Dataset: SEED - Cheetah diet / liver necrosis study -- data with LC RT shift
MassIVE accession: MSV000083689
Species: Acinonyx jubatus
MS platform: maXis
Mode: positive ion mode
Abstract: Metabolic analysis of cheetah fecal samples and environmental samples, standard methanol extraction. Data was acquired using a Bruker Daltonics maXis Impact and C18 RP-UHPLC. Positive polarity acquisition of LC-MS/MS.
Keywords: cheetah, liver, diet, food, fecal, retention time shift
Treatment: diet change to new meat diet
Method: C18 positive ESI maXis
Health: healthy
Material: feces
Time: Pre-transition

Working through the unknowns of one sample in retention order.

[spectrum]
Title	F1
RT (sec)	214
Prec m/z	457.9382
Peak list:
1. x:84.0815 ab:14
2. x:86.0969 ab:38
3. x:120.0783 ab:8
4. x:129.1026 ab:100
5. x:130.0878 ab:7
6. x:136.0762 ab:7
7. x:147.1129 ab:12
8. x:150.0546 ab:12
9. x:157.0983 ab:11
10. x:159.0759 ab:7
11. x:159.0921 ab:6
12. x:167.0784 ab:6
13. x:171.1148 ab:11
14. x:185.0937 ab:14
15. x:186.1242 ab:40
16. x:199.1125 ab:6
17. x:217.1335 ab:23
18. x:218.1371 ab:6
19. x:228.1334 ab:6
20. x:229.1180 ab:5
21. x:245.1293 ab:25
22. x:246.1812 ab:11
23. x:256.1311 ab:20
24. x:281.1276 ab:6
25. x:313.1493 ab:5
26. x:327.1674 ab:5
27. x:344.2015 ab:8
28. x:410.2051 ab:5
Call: Low-mass fragments fit 159.0921 C10H11N2+, 147.1129 C6H15N2O2+, 136.0762 C8H10NO+, 129.1026 C6H13N2O+, 86.0969 C5H12N+, 84.0815 C5H10N+. Often a marker: 86.0969 (leucine or isoleucine immonium); isomers are possible. No formula scored well. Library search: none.

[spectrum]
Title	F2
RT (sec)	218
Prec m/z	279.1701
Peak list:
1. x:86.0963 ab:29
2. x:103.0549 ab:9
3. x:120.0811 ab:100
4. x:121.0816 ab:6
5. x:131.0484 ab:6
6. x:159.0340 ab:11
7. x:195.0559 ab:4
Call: Tentatively H-Phe-Leu-OH, CC(C)CC(NC(=O)C(N)Cc1ccccc1)C(=O)O or a related isomer (C15H22N2O3, [M+H]+). Estimated probability 0.54.
Fragment ions: 120.0811: C8H10N+; 103.0549: C8H7+; 86.0963: C5H12N+

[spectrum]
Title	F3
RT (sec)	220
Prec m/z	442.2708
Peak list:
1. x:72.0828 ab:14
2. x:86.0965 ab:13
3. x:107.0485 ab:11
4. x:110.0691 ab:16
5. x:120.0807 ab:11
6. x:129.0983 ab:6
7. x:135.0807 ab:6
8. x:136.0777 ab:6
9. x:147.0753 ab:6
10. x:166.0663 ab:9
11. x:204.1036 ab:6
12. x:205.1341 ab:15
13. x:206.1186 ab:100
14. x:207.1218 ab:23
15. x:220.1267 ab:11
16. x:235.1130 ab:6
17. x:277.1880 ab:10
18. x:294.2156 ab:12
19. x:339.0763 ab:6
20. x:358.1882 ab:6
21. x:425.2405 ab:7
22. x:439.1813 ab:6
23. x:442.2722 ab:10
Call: Likely formula C25H35N3O4 ([M+H]+, ion C25H36N3O4+). A better scan would help confirm this. Estimated probability 0.86.
Fragment ions: 442.2722: C25H36N3O4+ precursor; 235.1130: C17H15O+; 206.1186: C12H16NO2+; 205.1341: C12H17N2O+; 166.0663: C12H8N+; 135.0807: C9H11O+; 120.0807: C8H10N+; 107.0485: C7H7O+; 86.0965: C5H12N+
Ranked candidates for C25H35N3O4 [M+H]+: NCCCCN(CCCNC(=O)CCc1ccc(O)cc1)C(=O)CCc1ccc(O)cc1 (in silico) (0.15); O=C(CCc1ccc(O)cc1)NCCCCNCCCNC(=O)CCc1ccc(O)cc1 (in silico) (0.05); none of these (0.80)

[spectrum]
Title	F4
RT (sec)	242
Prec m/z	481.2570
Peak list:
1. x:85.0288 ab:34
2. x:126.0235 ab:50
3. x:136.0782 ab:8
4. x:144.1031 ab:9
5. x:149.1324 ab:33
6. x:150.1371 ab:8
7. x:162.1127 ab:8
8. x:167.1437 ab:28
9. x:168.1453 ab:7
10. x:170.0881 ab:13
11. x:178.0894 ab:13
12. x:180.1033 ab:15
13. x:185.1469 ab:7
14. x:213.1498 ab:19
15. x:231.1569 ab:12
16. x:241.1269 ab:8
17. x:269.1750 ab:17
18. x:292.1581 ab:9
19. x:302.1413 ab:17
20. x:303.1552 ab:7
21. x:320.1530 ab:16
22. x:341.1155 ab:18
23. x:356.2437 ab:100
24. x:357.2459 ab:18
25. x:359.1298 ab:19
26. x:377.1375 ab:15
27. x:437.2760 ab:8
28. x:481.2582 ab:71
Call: Likely formula C21H40N2O8S ([M+H]+, ion C21H41N2O8S+). Estimated probability 0.87.
Fragment ions: 481.2582: C21H41N2O8S+ precursor; 356.2437: C19H34NO5+; 320.1530: C14H26NO5S+; 303.1552: C13H23N2O6+; 302.1413: C14H24NO4S+; 292.1581: C13H26NO4S+; 269.1750: C15H25O4+; 241.1269: C13H21O2S+; 213.1498: C12H21O3+; 178.0894: C7H16NO2S+; 167.1437: C11H19O+; 162.1127: C7H16NO3+; 149.1324: C11H17+; 144.1031: C7H14NO2+; 85.0288: C4H5O2+
Ranked candidates for C21H40N2O8S [M+H]+: C[N+](C)(C)CC(CC(=O)[O-])OC(=O)CCCCCCCCCCC(=O)NCCS(=O)(=O)O (in silico) (0.23); none of these (0.77)

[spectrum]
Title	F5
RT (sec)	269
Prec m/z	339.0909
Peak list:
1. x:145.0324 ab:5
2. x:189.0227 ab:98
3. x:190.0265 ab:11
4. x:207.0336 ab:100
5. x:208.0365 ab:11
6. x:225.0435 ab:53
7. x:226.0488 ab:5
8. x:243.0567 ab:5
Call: Likely siloxane background ion. Estimated probability 0.95.

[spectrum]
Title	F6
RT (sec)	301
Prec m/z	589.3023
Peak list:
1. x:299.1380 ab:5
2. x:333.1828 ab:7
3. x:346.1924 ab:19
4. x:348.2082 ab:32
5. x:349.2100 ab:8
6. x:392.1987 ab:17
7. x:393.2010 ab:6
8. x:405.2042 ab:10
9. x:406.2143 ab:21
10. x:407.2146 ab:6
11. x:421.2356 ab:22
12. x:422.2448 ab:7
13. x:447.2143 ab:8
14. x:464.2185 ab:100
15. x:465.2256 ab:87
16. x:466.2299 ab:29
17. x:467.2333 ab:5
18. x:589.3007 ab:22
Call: Likely formula C33H40N4O6 ([M+H]+, ion C33H41N4O6+). Estimated probability 0.87.
Fragment ions: 589.3007: C33H41N4O6+ precursor; 465.2256: C26H31N3O5+•; 464.2185: C26H30N3O5+; 422.2448: C25H32N3O3+; 421.2356: C22H33N2O6+; 407.2146: C28H27N2O+; 406.2143: C24H28N3O3+; 405.2042: C21H29N2O6+; 392.1987: C23H26N3O3+; 348.2082: C22H26N3O+; 346.1924: C22H24N3O+; 333.1828: C18H25N2O4+
Ranked candidates for C33H40N4O6 [M+H]+: CC=C1C(=CC2=NC(=Cc3[nH]c(CC4NC(=O)C(CC)=C4C)c(C)c3CCC(=O)O)C(CCC(=O)O)=C2C)NC(=O)C1C (in silico) (0.13); none of these (0.87)

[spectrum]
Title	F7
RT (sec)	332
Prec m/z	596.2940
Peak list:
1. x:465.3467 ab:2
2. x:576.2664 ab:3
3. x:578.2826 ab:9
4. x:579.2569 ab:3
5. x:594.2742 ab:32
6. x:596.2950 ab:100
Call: Losses from the precursor: H2O to 578.2826. Tentative formulas, best first: C26H46NO14+ (score 0.58, explains 77%). Top candidate: [M+H]+ of C26H45NO14. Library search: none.

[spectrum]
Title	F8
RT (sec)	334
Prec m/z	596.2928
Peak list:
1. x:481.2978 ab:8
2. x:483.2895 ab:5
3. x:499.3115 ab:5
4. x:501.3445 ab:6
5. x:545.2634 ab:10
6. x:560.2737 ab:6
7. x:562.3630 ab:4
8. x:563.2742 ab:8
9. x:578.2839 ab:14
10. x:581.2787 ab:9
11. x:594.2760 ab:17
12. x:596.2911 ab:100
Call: Losses from the precursor: H2O to 578.2839, 2 H2O to 560.2737. Tentative formulas, best first: C27H50NO9S2+ (score 0.19, explains 74%). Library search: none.

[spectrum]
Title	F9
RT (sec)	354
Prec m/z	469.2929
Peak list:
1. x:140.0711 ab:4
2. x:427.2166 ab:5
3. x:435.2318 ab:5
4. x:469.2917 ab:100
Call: Tentative composition C27H42NaO5+. A better scan would help confirm this.

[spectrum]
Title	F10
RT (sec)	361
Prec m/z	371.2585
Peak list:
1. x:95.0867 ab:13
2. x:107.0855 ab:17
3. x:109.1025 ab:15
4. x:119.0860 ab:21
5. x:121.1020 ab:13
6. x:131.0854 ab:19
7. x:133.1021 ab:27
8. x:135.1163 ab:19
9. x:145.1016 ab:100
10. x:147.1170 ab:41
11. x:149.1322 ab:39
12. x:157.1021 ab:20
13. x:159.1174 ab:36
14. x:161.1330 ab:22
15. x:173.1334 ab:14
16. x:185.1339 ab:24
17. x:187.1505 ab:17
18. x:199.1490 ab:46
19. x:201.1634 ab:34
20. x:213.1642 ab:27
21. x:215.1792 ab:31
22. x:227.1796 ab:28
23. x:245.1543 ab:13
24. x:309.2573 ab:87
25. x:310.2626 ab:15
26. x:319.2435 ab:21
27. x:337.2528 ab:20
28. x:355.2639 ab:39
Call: Tentative composition C24H35O3+. A better scan would help confirm this. Estimated probability 0.84.
Fragment ions: 309.2573: C23H33+ loss of CH2O3; 245.1543: C16H21O2+; 227.1796: C17H23+; 215.1792: C16H23+; 213.1642: C16H21+; 201.1634: C15H21+; 199.1490: C15H19+; 173.1334: C13H17+; 161.1330: C12H17+; 159.1174: C12H15+; 157.1021: C12H13+; 149.1322: C11H17+; 147.1170: C11H15+; 145.1016: C11H13+; 135.1163: C10H15+; 133.1021: C10H13+; 131.0854: C10H11+; 121.1020: C9H13+; 119.0860: C9H11+; 107.0855: C8H11+; 95.0867: C7H11+

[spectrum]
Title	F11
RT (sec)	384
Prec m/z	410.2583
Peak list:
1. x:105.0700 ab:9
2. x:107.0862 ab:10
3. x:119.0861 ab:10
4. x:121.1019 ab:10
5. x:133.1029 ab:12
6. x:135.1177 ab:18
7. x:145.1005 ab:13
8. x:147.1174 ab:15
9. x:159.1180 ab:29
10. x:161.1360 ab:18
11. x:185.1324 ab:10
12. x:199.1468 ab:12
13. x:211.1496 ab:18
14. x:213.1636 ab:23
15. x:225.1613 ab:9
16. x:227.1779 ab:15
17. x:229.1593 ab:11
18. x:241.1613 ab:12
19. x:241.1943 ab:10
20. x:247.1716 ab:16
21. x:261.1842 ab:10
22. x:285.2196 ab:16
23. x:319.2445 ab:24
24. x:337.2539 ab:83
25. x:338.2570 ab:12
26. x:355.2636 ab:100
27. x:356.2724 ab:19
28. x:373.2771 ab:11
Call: Low-mass fragments fit 159.1180 C12H15+, 147.1174 C11H15+, 135.1177 C10H15+, 121.1019 C9H13+, 119.0861 C9H11+, 107.0862 C8H11+, 105.0700 C8H9+. No formula scored well. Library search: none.

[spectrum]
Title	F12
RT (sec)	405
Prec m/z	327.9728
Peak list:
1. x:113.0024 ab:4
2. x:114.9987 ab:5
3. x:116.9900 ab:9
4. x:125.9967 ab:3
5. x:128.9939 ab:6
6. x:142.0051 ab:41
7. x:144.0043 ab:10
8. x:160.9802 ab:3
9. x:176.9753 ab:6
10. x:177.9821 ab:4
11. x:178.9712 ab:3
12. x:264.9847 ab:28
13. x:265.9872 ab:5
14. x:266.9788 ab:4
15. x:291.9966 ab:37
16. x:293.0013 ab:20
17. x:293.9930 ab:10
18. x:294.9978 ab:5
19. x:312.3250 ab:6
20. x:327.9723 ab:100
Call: Likely formula C9H5Cl2F6NO ([M+H]+, ion C9H6Cl2F6NO+). Estimated probability 0.88.
Fragment ions: 327.9723: C9H6Cl2F6NO+ precursor; 291.9966: C9H5ClF6NO+ loss of HCl; 264.9847: C8H4ClF6O+ loss of CH2ClN; 177.9821: C6H6Cl2NO+; 176.9753: C6H5Cl2NO+•; 142.0051: C6H5ClNO+; 116.9900: C5H3ClF+; 114.9987: C5HF2O+
Ranked candidates for C9H5Cl2F6NO [M+H]+: 2,5-dichloro-4-(1,1,2,3,3,3-hexafluoropropoxy)aniline, Nc1cc(Cl)c(OC(F)(F)C(F)C(F)(F)F)cc1Cl (0.48); Nc1c(Cl)cc(OC(F)(F)C(F)C(F)(F)F)cc1Cl (in silico) (0.03); none of these (0.49)

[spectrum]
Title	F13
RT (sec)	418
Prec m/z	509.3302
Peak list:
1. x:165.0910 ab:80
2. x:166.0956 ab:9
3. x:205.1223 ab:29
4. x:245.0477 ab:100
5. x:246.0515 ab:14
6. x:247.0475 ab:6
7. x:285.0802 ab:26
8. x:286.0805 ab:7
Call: Likely formula C29H48O5S ([M+H]+, ion C29H49O5S+). Estimated probability 0.88.
Fragment ions: 285.0802: C13H17O5S+; 245.0477: C10H13O5S+; 205.1223: C13H17O2+; 165.0910: C10H13O2+
Ranked candidates for C29H48O5S [M+H]+: Cc1c(C)c2c(c(C)c1OS(=O)(=O)O)CCC(C)(C=CCC(C)CCCC(C)CCCC(C)C)O2 (in silico) (0.10); none of these (0.90)

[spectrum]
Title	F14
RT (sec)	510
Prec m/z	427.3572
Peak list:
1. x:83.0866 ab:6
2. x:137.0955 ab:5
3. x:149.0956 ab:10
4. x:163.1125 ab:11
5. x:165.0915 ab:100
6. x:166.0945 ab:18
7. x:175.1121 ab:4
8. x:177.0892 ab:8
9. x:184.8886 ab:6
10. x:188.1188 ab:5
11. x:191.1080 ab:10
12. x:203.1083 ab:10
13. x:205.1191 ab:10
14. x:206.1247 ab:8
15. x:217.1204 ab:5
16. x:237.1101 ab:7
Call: Likely formula C29H46O2 ([M+H]+, ion C29H47O2+). Class: Prenol lipids. A better scan would help confirm this. Estimated probability 0.70.
Fragment ions: 191.1080: C12H15O2+; 175.1121: C12H15O+; 165.0915: C10H13O2+; 163.1125: C11H15O+; 149.0956: C10H13O+; 137.0955: C9H13O+; 83.0866: C6H11+
Ranked candidates for C29H46O2 [M+H]+: CC(C)=CCCC(C)=CCCC(C)CCCC1(C)CCc2c(C)c(O)c(C)c(C)c2O1 (0.30); CC(C)=CCCC(C)=CCCC(C)=CCCC(C)CCc1c(C)c(O)c(C)c(C)c1O (0.05); none of these (0.65)

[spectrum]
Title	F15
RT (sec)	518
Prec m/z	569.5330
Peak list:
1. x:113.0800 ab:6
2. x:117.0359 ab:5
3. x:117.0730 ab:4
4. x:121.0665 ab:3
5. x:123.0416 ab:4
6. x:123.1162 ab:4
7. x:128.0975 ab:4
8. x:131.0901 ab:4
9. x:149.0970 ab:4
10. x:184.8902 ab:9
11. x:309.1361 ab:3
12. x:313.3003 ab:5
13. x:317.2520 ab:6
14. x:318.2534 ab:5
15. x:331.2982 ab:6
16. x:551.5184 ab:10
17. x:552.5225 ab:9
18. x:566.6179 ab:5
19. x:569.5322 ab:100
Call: Tentative composition C39H69O2+. A better scan would help confirm this.

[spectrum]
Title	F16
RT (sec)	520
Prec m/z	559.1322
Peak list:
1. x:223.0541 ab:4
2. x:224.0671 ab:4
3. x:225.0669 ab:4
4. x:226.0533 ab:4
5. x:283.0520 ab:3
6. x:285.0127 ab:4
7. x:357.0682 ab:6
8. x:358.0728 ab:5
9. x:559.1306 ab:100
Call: Likely siloxane background ion. A better scan would help confirm this. Estimated probability 0.93.

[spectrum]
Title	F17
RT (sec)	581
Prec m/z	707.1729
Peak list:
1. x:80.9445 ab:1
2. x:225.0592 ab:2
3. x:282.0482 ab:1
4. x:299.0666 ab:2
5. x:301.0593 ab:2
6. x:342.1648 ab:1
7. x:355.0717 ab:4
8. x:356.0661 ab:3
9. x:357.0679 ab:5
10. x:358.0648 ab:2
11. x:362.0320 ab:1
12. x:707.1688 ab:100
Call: Likely siloxane background ion. A better scan would help confirm this. Estimated probability 0.93.

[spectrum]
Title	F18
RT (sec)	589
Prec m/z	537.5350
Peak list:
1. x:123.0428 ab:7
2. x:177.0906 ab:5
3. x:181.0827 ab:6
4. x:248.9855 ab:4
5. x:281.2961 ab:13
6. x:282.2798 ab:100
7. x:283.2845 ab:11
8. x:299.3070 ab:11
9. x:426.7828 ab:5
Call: Tentatively N-[2-(hexadecanoylamino)ethyl]hexadecanamide, CCCCCCCCCCCCCCCC(=O)NCCNC(=O)CCCCCCCCCCCCCCC or a related isomer (C34H68N2O2, [M+H]+). Estimated probability 0.67.
Fragment ions: 299.3070: C18H39N2O+; 282.2798: C18H36NO+; 281.2961: C18H37N2+
Ranked candidates for C34H68N2O2 [M+H]+: N-[2-(hexadecanoylamino)ethyl]hexadecanamide, CCCCCCCCCCCCCCCC(=O)NCCNC(=O)CCCCCCCCCCCCCCC (0.67); none of these (0.33)

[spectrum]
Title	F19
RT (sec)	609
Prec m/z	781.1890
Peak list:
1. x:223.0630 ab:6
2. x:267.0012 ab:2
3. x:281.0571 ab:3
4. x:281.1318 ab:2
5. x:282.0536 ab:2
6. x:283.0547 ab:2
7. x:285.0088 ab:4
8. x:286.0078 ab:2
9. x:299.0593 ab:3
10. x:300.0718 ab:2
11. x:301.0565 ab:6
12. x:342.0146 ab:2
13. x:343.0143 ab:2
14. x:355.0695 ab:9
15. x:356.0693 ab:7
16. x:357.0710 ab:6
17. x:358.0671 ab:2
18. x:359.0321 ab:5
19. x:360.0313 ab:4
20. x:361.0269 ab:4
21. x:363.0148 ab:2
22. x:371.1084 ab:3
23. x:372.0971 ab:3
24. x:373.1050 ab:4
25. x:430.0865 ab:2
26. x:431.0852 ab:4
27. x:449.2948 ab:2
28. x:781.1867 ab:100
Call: Likely siloxane background ion. Estimated probability 0.95.
